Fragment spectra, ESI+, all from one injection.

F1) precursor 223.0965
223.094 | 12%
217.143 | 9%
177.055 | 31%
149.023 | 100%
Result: Tentatively Diethyl phthalate, CCOC(=O)c1ccccc1C(=O)OCC (C12H14O4, [M+H]+). Confidence 0.60. Eluted at 22.8 min.
Chance of each structure for C12H14O4 [M+H]+: Diethyl phthalate, CCOC(=O)c1ccccc1C(=O)OCC 0.60 | not listed 0.40
Peaks: 149.023 C8H5O3+ (loss of C4H10O) | 177.055 C10H9O3+ (loss of C2H6O) | 223.094 C12H15O4+ precursor

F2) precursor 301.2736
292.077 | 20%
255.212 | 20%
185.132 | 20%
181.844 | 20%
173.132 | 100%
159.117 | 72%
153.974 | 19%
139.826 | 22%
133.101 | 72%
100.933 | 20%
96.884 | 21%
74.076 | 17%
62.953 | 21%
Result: Ion formula C18H37O3+; adduct and structure open. Another ion of the same compound would help confirm this. Eluted at 22.8 min.

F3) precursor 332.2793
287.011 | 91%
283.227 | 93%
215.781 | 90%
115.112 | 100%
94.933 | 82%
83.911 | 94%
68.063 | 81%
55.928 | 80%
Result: Best ion formula, uncertain: C18H38NO4+. Eluted at 22.8 min.

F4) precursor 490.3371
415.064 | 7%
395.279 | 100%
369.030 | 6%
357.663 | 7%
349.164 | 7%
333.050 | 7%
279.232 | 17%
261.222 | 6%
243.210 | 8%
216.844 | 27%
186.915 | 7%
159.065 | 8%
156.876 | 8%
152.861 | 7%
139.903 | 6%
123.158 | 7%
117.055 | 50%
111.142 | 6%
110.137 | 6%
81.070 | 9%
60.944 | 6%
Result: Likely formula C25H44O8 ([M+NH4]+, ion C25H48NO8+). A better scan would help confirm this. Confidence 0.92. Eluted at 22.8 min.
Peaks: 81.070 C6H9+ | 117.055 C5H9O3+ | 159.065 C7H11O4+ | 243.210 C18H27+ | 261.222 C18H29O+ | 279.232 C18H31O2+ | 395.279 C23H39O5+ (loss of C2H9NO3)

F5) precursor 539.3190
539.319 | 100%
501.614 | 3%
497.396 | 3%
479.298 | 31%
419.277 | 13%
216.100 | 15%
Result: Best ion formula, uncertain: C27H48NaO9+. Confidence 0.71. Eluted at 22.9 min.
Peaks: 419.277 C23H40NaO5+ (loss of C4H8O4) | 479.298 C25H44NaO7+ (loss of C2H4O2) | 539.319 C27H48NaO9+ precursor

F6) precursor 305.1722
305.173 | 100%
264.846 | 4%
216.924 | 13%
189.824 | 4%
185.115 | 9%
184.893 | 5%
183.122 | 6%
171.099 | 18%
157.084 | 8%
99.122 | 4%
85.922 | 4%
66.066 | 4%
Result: Best ion formula, uncertain: C16H26NaO4+. Another ion of the same compound would help confirm this. Eluted at 22.9 min.

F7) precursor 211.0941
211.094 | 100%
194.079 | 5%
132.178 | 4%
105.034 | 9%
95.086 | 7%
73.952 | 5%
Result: Likely formula C9H16O4 ([M+Na]+, ion C9H16NaO4+). Another ion of the same compound would help confirm this. Confidence 0.87. Eluted at 23.2 min.
Peaks: 95.086 C7H11+ (loss of C2H5NaO4) | 105.034 C7H5O+ (loss of C2H11NaO3) | 211.094 C9H16NaO4+ precursor

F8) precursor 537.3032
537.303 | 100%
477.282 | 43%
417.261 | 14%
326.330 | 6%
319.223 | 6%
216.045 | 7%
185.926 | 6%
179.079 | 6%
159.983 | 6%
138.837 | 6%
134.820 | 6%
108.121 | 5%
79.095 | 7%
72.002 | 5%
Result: Best ion formula, uncertain: C27H46NaO9+. Eluted at 23.2 min.

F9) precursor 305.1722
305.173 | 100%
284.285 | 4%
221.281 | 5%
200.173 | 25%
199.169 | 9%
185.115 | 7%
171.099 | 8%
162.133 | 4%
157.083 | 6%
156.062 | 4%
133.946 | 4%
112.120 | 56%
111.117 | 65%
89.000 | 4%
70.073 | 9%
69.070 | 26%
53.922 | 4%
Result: By mass alone: 111.117 C8H15+, 69.070 C5H9+. Eluted at 23.3 min.

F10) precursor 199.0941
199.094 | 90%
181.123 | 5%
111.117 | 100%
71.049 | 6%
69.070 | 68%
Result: Best ion formula, uncertain: C8H16NaO4+. Confidence 0.68. Eluted at 23.4 min.
Peaks: 69.070 C5H9+ (loss of C3H7NaO4) | 71.049 C4H7O+ (loss of C4H9NaO3) | 199.094 C8H16NaO4+ precursor

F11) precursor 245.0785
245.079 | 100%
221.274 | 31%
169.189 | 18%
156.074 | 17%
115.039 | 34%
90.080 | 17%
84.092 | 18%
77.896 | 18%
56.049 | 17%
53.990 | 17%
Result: Ion formula C12H14NaO4+; adduct and structure open. Another ion of the same compound would help confirm this. Eluted at 23.5 min.

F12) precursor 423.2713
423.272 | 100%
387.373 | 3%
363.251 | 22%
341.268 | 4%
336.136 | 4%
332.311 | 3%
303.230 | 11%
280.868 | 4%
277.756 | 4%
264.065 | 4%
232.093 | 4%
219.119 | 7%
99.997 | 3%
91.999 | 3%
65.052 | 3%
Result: Best ion formula, uncertain: C22H40NaO6+. Eluted at 23.5 min.

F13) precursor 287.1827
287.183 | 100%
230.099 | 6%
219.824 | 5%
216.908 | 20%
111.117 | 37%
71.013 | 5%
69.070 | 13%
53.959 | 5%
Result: By mass alone: 111.117 C8H15+, 69.070 C5H9+. Eluted at 23.8 min.

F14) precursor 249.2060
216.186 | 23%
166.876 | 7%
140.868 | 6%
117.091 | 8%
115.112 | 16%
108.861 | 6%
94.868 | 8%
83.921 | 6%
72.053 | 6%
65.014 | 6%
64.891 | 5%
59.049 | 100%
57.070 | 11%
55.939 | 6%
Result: Candidate ion formulas, none certain: C13H29O4+ 0.70. If right, neutral C13H28O4, [M+H]+. Assuming C13H29O4+: main product ions: 117.091 C6H13O2+, 115.112 C7H15O+, 59.049 C3H7O+, 57.070 C4H9+. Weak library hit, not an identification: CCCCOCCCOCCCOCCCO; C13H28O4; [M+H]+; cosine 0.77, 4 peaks. Eluted at 23.9 min.

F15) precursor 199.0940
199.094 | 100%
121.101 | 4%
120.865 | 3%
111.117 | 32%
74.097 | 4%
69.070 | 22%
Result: Best ion formula, uncertain: C8H16NaO4+. Confidence 0.68. Eluted at 24.1 min.
Peaks: 69.070 C5H9+ (loss of C3H7NaO4) | 199.094 C8H16NaO4+ precursor

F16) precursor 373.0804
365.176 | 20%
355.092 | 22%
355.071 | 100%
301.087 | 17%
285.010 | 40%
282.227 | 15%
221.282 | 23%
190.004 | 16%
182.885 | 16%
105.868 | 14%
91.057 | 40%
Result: Reads as siloxane background ion. A better scan would help confirm this. Confidence 0.93. Eluted at 24.3 min.

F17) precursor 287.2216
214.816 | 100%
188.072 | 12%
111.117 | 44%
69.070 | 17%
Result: Best ion formula, uncertain: C16H31O4+. Eluted at 24.3 min.

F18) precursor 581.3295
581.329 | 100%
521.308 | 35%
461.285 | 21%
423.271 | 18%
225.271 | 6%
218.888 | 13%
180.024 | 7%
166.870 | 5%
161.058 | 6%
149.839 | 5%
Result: Losses from the precursor: C2H4O2 to 521.308. Eluted at 24.3 min.

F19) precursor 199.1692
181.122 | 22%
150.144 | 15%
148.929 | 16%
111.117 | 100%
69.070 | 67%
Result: Likely formula C12H22O2 ([M+H]+, ion C12H23O2+). Confidence 0.86. Eluted at 24.5 min.
Chance of each structure for C12H22O2 [M+H]+: 1-Octen-3-yl butyrate, C=CC(CCCCC)OC(=O)CCC 0.34 | not listed 0.66
Peaks: 69.070 C5H9+ (loss of C7H14O2) | 111.117 C8H15+ (loss of C4H8O2)

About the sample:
Run type: blank
Method: laboratory 24
Title: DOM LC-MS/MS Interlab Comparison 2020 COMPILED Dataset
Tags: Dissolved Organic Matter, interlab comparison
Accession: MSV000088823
